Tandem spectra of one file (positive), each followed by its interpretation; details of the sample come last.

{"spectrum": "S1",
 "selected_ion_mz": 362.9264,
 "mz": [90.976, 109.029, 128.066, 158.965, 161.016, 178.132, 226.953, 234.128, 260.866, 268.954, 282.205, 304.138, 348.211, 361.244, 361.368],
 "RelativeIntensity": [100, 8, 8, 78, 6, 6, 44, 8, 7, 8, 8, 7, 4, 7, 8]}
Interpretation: Reads as inorganic or metal-containing ion. Estimated probability 0.80. RT 600 s.

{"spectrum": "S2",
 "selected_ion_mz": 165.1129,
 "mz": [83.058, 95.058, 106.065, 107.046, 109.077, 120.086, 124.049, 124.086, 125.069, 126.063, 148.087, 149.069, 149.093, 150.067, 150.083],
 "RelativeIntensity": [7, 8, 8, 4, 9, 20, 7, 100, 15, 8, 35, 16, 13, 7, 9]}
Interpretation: Losses from the precursor: NH3 to 148.087. The ion is C8H13N4+. This scan alone may not settle the call. Estimated probability 0.97. RT 600 s.

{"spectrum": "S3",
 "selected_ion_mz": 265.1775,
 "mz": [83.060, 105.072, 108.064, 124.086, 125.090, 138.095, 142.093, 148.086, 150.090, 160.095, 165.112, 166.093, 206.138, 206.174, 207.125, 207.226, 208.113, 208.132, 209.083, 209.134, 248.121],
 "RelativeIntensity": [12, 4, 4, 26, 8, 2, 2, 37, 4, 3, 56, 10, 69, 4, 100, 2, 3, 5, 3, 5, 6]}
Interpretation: Tentative composition C12H21N6O+. Another ion of the same compound would help confirm this. Estimated probability 0.59. RT 600 s.

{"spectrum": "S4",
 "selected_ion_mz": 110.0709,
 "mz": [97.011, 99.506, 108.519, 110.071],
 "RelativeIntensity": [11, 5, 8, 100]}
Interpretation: The ion is C5H8N3+. This scan alone may not settle the call. RT 596 s.

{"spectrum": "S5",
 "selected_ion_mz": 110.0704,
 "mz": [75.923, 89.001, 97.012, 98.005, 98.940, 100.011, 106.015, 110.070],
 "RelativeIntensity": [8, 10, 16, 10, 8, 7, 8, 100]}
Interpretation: Tentative composition C5H8N3+. This scan alone may not settle the call. RT 595 s.

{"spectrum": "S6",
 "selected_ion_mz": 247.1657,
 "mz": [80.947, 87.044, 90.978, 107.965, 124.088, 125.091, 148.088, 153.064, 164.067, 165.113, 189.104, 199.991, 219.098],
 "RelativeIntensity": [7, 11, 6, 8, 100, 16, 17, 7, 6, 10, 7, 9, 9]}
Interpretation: Tentative composition C12H19N6+. This scan alone may not settle the call. Estimated probability 0.90. RT 594 s.

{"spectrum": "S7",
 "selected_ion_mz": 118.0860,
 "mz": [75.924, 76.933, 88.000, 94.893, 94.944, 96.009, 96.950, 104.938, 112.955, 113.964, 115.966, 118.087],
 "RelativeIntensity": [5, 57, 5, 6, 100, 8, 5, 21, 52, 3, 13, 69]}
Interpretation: Tentative composition C5H12NO2+. This scan alone may not settle the call. Some main peaks are unassigned, so the spectrum may be mixed. RT 601 s.

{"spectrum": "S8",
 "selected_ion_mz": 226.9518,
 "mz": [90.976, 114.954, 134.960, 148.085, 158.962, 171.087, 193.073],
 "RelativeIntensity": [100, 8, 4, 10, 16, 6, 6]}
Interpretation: Probably not a sample metabolite as such: salt cluster ion, C3H3O6Na4+. Estimated probability 0.97. RT 597 s.

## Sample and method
Study organism: Escherichia coli
Acquired on: maXis 4G
Preparation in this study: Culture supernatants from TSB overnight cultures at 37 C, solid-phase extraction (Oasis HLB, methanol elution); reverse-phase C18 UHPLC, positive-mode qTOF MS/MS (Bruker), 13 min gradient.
Material: culture supernatant
Medium: tryptic soy broth
Extract: solid-phase extraction, methanol eluate
Study: AMG Bloom Attack
